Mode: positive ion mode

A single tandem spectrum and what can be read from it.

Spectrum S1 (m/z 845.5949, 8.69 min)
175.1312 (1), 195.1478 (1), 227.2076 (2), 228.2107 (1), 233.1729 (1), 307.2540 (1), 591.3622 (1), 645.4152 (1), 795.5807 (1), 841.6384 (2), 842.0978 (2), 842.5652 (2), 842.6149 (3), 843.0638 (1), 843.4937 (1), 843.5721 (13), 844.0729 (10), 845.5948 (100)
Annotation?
Tentative composition C44H86NaO13+. This scan alone may not settle the call.
